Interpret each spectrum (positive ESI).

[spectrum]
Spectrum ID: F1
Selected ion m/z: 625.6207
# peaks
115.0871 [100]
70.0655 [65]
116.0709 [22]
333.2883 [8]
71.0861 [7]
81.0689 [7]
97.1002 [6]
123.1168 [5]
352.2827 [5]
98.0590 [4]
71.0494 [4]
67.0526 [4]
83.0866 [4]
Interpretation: By mass alone: 116.0709 C5H10NO2+, 115.0871 C5H11N2O+, 97.1002 C7H13+, 71.0861 C5H11+, 70.0655 C4H8N+. Tentative formulas, best first: C39H81N2O3+ 0.32. Eluted at 2038 s.

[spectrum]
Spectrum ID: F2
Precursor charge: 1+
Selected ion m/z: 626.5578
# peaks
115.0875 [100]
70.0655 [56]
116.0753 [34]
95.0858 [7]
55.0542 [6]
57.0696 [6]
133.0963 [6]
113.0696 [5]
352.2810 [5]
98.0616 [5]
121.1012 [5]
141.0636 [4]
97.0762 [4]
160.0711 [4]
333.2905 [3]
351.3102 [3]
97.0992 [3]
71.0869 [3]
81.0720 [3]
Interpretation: C37H73N2O5+; most likely C37H72N2O5 as [M+H]+. No structure assigned. The selected precursor is its M+1 isotope peak. Confidence 0.72. Eluted at 2039 s.

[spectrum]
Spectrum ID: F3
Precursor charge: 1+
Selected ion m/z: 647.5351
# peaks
137.0699 [100]
374.2844 [29]
389.2801 [20] <C21H38N2NaO3+>
647.5264 [15] <C37H72N2NaO5+ (precursor)>
627.4357 [13]
533.4361 [11]
407.0351 [11]
360.3211 [10] <C22H43NNaO+>
630.4995 [10]
373.2677 [10]
629.5133 [6]
374.8991 [6]
Interpretation: [M+Na]+ of C37H72N2O5; a weak lead is 5-amino-2-(7-icosanoyloxydodecanoylamino)pentanoic acid, CCCCCCCCCCCCCCCCCCCC(=O)OC(CCCCC)CCCCCC(=O)NC(CCCN)C(=O)O or something close to it. Likely class: Carboxylic acids and derivatives. Another ion of the same compound would help confirm this. Confidence 0.51. Eluted at 2044 s.

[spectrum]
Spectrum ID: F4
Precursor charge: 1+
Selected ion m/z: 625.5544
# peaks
115.0861 [100] <C5H11N2O+>
70.0656 [59] <C4H8N+>
116.0715 [22] <C5H10NO2+>
352.2922 [14]
69.0713 [11] <C5H9+>
365.3105 [9]
97.0986 [7]
114.0548 [7] <C5H8NO2+>
133.0960 [6] <C5H13N2O2+>
83.0880 [6]
121.1008 [5] <C9H13+>
159.0738 [5]
370.2972 [4] <C21H40NO4+>
55.0148 [4]
97.0702 [4]
141.0648 [4]
351.2949 [4]
109.0983 [4]
333.2852 [3]
288.2708 [3]
Interpretation: C37H73N2O5+; most likely C37H72N2O5 as [M+H]+. No structure assigned. Likely class: Carboxylic acids and derivatives. Confidence 0.95. Eluted at 2045 s.
Chance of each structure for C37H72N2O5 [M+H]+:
- Ornithine-containing lipid, CC(C)CCCCCCCCCCCC(=O)OC(CCCCCCCCCCCC(C)C)CC(=O)NC(CCCN)C(=O)O (13%)
- none of these (87%)

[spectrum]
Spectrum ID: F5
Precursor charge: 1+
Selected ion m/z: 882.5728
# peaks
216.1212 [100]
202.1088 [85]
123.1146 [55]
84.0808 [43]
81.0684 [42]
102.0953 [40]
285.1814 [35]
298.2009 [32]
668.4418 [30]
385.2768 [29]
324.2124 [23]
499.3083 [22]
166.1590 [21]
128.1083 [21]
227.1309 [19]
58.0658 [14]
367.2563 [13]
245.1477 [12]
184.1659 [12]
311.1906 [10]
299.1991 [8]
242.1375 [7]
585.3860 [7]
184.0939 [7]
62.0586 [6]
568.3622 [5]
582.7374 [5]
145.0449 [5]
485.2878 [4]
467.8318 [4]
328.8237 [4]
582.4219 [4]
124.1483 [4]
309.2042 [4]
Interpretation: By mass alone: 84.0808 C5H10N+, 62.0586 C2H8NO+, 58.0658 C3H8N+. Eluted at 2047 s.

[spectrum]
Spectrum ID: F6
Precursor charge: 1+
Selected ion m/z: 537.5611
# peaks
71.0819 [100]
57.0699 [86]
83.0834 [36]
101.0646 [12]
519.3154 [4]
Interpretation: Ion formula C36H73O2+; adduct and structure open. Some main peaks are unassigned, so the spectrum may be mixed. Eluted at 2066 s.

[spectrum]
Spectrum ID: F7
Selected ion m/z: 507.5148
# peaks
69.0702 [100] <C5H9+>
440.0819 [26]
400.9339 [18]
240.1371 [9]
389.8507 [6]
Interpretation: Best ion formula, uncertain: C34H67O2+. Confidence 0.60. Eluted at 2082 s.
Chance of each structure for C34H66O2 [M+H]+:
- 1-O-hexadecyl (9Z)-octadecenoate, CCCCCCCCC=CCCCCCCCC(=O)OCCCCCCCCCCCCCCCC (32%)
- none of these (68%)

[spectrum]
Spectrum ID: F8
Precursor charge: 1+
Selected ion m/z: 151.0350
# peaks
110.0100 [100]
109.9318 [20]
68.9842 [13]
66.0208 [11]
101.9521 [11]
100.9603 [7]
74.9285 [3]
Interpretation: Tentative formulas, best first: C3H7N2O5+ 0.10. Eluted at 2087 s.

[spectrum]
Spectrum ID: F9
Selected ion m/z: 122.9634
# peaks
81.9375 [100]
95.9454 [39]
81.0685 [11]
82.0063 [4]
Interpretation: Likely inorganic or metal-containing ion. This scan alone may not settle the call. Confidence 0.75. Eluted at 2096 s.

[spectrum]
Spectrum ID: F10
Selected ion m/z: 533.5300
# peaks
163.1491 [100] <C12H19+>
97.0616 [48]
55.0533 [19] <C4H7+>
427.9808 [15]
64.9766 [8]
Interpretation: Best ion formula, uncertain: C36H69O2+. Confidence 0.89. Eluted at 2102 s.
Chance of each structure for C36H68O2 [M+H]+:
- 1-O-(9Z)-octadecenyl (9Z)-octadecenoate, CCCCCCCCC=CCCCCCCCCOC(=O)CCCCCCCC=CCCCCCCCC (38%)
- 16-methylheptadecyl (9Z,12Z)-octadeca-9,12-dienoate, CCCCCC=CCC=CCCCCCCCC(=O)OCCCCCCCCCCCCCCCC(C)C (6%)
- none of these (56%)

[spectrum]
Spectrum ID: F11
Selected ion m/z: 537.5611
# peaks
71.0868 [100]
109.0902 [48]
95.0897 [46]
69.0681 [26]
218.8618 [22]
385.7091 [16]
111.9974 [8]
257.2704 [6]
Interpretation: Best ion formula, uncertain: C36H73O2+. Some main peaks are unassigned, so the spectrum may be mixed. Eluted at 2189 s.

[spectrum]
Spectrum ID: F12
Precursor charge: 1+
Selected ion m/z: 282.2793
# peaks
100.0758 [100] <C5H10NO+>
111.0766 [18]
81.0670 [14]
114.0899 [13] <C6H12NO+>
79.0595 [9]
Interpretation: C18H36NO+; most likely C18H35NO as [M+H]+. No structure assigned. Confidence 0.80. Eluted at 2196 s.

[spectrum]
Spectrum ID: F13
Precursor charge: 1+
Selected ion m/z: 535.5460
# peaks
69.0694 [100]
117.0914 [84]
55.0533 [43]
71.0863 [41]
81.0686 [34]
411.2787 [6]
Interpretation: Tentative formulas, best first: C36H71O2+ 0.87. If C36H71O2+: assigned ions: 117.0914 C6H13O2+, 81.0686 C6H9+, 71.0863 C5H11+, 69.0694 C5H9+, 55.0533 C4H7+. Eluted at 2197 s.

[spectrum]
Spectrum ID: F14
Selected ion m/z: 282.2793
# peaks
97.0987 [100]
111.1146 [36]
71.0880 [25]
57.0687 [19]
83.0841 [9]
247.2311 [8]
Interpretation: Ion formula C18H36NO+; adduct and structure open. Some main peaks are unassigned, so the spectrum may be mixed. Eluted at 2222 s.

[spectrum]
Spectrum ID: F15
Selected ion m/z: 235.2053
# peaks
109.1015 [100] <C8H13+>
176.9222 [72]
193.9116 [19]
Interpretation: Best ion formula, uncertain: C16H27O+. Confidence 0.52. Eluted at 2232 s.

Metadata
Organism or sample type: Streptomyces sp.
Mass spectrometer: 6530A Q-TOF LC/MS
Preparation in this study: Bacterial extracts at 300 ng/uL, 2 uL injection, reverse phase C18 LC, positive electrospray ionization on an Agilent 6530A Q-TOF.
Strain: CC228A
Latitude and longitude as deposited: 26.59 N, 102.03 W
Study: Mexican Actinobacterial Isolates
